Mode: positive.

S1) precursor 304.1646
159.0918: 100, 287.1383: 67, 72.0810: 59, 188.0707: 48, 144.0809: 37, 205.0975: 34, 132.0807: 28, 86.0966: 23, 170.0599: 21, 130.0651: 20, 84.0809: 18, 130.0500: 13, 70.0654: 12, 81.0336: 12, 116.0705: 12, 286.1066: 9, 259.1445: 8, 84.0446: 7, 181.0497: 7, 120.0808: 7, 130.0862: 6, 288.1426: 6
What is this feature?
[M+H]+ of C16H21N3O3; probably Val-trp, CC(C)C(N)C(=O)NC(Cc1c[nH]c2ccccc12)C(=O)O or a near isomer. Confidence 0.73. It comes off at 2.3 min.
Ranked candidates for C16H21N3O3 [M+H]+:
Val-trp, CC(C)C(N)C(=O)NC(Cc1c[nH]c2ccccc12)C(=O)O (0.73)
tryptophylvaline, CC(C)C(NC(=O)C(N)Cc1c[nH]c2ccccc12)C(=O)O (0.04)
2-(2-aminopentanoylamino)-3-(1H-indol-3-yl)propanoic acid, CCCC(N)C(=O)NC(Cc1c[nH]c2ccccc12)C(=O)O (0.03)
not listed (0.20)
Annotated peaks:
70.0654: C4H8N+
72.0810: C4H10N+
81.0336: C5H5O+
84.0446: C4H6NO+
84.0809: C5H10N+
86.0966: C5H12N+
116.0705: C5H10NO2+ (C11H12N2O lost)
120.0808: C8H10N+ (C8H12N2O3 lost)
130.0500: C5H8NO3+ (C11H14N2 lost)
130.0651: C9H8N+ (C7H14N2O3 lost)
130.0862: C6H12NO2+ (C10H10N2O lost)
132.0807: C9H10N+ (C7H12N2O3 lost)
144.0809: C10H10N+ (C6H12N2O3 lost)
159.0918: C10H11N2+ (C6H11NO3 lost)
170.0599: C11H8NO+ (C5H14N2O2 lost)
188.0707: C11H10NO2+ (C5H12N2O lost)
205.0975: C11H13N2O2+ (C5H9NO lost)
259.1445: C15H19N2O2+ (CH3NO lost)
287.1383: C16H19N2O3+ (NH3 lost)

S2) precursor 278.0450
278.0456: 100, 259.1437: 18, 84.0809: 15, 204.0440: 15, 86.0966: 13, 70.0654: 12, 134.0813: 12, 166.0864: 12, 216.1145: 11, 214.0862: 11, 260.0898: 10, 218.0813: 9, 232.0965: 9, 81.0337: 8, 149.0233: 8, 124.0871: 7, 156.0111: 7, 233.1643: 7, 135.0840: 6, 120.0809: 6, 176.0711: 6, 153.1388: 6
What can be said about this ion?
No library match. No formula scored well. Losses from the precursor: C2H2O3 to 204.0440. Low-mass fragments fit 84.0809 C5H10N+, 81.0337 C5H5O+, 70.0654 C4H8N+. Often a marker: 84.0809 (lysine or pipecolate immonium), 70.0654 (proline immonium); isomers are possible. It comes off at 2.3 min.

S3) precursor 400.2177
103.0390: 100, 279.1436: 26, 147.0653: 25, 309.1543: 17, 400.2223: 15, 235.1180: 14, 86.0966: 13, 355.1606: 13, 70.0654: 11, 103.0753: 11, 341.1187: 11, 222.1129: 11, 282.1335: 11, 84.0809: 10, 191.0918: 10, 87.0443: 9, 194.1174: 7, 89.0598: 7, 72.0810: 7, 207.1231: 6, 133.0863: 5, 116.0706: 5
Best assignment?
C16H34NO10+; most likely C16H30O10 as [M+NH4]+. No structure assigned. Class: Carboxylic acids and derivatives. Confidence 0.79. It comes off at 2.3 min.
Ranked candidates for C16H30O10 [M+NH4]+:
COC(=O)CCOCCOCCOCCOCCOCCOCC(=O)O (0.10)
CCOC(=O)COCCOCCOCCOCCOCCOCC(=O)O (in silico) (0.07)
not listed (0.83)
Annotated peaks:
87.0443: C4H7O2+
89.0598: C4H9O2+
103.0390: C4H7O3+
103.0753: C5H11O2+
133.0863: C6H13O3+
147.0653: C6H11O4+
191.0918: C8H15O5+
194.1174: C11H16NO2+
207.1231: C9H19O5+ (C7H15NO5 lost)
235.1180: C10H19O6+ (C6H15NO4 lost)
279.1436: C12H23O7+ (C4H11NO3 lost)
282.1335: C14H20NO5+ (C2H14O5 lost)
309.1543: C13H25O8+ (C3H9NO2 lost)
355.1606: C14H27O10+ (C2H7N lost)
400.2223: C16H34NO10+ precursor

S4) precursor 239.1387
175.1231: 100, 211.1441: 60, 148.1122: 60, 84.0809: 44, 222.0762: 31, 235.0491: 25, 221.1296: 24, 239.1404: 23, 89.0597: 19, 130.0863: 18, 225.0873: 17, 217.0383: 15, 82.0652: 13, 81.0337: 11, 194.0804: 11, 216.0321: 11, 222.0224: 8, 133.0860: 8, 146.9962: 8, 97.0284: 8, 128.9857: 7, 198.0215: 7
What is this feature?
C12H19N2O3+; most likely C12H18N2O3 as [M+H]+. No structure assigned. Class: Carboxylic acids and derivatives. Confidence 0.82. It comes off at 2.3 min.
Ranked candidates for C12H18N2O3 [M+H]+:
2-amino-6-(2-formyl-5-methylpyrrol-1-yl)hexanoic acid, Cc1ccc(C=O)n1CCCCC(N)C(=O)O (in silico) (0.15)
not listed (0.85)
Annotated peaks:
81.0337: C5H5O+ (C7H14N2O2 lost)
82.0652: C5H8N+ (C7H11NO3 lost)
84.0809: C5H10N+ (C7H9NO3 lost)
97.0284: C5H5O2+ (C7H14N2O lost)
130.0863: C6H12NO2+ (C6H7NO lost)
148.1122: C10H14N+ (C2H5NO3 lost)
175.1231: C11H15N2+ (CH2O2 + H2O lost)
194.0804: C10H12NO3+ (C2H7N lost)
211.1441: C11H19N2O2+ (CO lost)
221.1296: C12H17N2O2+ (H2O lost)
239.1404: C12H19N2O3+ precursor

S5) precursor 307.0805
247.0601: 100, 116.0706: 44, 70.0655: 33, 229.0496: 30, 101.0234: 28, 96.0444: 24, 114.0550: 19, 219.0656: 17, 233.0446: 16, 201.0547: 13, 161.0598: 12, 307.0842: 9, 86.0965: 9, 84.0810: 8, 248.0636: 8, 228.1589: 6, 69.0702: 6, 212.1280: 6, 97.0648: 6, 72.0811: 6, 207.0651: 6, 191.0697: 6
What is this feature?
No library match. No formula scored well. Losses from the precursor: C2H4O2 to 247.0601. Low-mass fragments fit 116.0706 C5H10NO2+, 114.0550 C5H8NO2+, 101.0234 C4H5O3+, 86.0965 C5H12N+, 84.0810 C5H10N+, 72.0811 C4H10N+, 70.0655 C4H8N+, 69.0702 C5H9+. Often a marker: 70.0655 (proline immonium); isomers are possible. It comes off at 2.3 min.

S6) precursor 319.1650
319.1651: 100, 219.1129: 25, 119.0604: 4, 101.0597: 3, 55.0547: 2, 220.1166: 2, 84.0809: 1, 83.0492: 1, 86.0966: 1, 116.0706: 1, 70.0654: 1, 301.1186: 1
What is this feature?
Tentative composition C17H23N2O4+. Confidence 0.50. It comes off at 2.2 min.
Ranked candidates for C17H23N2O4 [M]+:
O=C(O)CCCCn1c[n+](CCCCC(=O)O)c2ccccc21 (in silico) (0.15)
not listed (0.85)
Annotated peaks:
55.0547: C4H7+
84.0809: C5H10N+
101.0597: C5H9O2+
119.0604: C7H7N2+
219.1129: C12H15N2O2+ (C5H8O2 lost)
319.1651: C17H23N2O4+ precursor

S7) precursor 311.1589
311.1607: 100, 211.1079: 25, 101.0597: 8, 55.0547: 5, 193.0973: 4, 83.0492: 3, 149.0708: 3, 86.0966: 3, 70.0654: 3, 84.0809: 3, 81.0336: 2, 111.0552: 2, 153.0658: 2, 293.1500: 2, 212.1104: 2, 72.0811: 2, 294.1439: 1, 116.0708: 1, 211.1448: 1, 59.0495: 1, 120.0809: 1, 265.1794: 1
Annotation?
Tentative composition C15H23N2O5+. Confidence 0.68. It comes off at 2.3 min.
Ranked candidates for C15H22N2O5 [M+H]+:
5-[[3-(4-carboxybutoxy)-2-pyridinyl]amino]pentanoic acid, O=C(O)CCCCNc1ncccc1OCCCCC(=O)O (0.30)
O=C(O)CCCCN(CCCCC(=O)O)c1ncccc1O (in silico) (0.03)
not listed (0.67)
Annotated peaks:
55.0547: C4H7+
59.0495: C3H7O+
70.0654: C4H8N+
72.0811: C4H10N+
81.0336: C5H5O+
83.0492: C5H7O+
84.0809: C5H10N+
86.0966: C5H12N+
101.0597: C5H9O2+
111.0552: C5H7N2O+
116.0708: C5H10NO2+ (C10H13NO3 lost)
120.0809: C8H10N+ (C7H13NO5 lost)
149.0708: C8H9N2O+ (C7H14O4 lost)
153.0658: C7H9N2O2+ (C8H14O3 lost)
193.0973: C10H13N2O2+ (C5H10O3 lost)
211.1079: C10H15N2O3+ (C5H8O2 lost)
211.1448: C11H19N2O2+ (C4H4O3 lost)
293.1500: C15H21N2O4+ (H2O lost)
311.1607: C15H23N2O5+ precursor

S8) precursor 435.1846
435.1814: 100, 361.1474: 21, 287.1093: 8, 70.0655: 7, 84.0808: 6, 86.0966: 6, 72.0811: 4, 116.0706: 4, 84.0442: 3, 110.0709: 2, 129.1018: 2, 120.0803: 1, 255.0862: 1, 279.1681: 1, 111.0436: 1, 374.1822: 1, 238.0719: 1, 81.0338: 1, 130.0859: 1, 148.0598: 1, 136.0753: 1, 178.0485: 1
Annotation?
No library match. No formula scored well. Low-mass fragments fit 120.0803 C8H10N+, 116.0706 C5H10NO2+, 110.0709 C5H8N3+, 86.0966 C5H12N+, 84.0808 C5H10N+, 84.0442 C4H6NO+, 72.0811 C4H10N+, 70.0655 C4H8N+. Often a marker: 86.0966 (leucine or isoleucine immonium), 84.0808 (lysine or pipecolate immonium), 70.0655 (proline immonium); isomers are possible. It comes off at 2.2 min.

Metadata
Organism or sample type: Homo sapiens
Acquired on: Q Exactive
Material: stool
Treatment: stored dry (no buffer)
Method: C18 RP UHPLC positive, Q Exactive
Dataset: Neurogerm Core buffer-stored samples.
Repository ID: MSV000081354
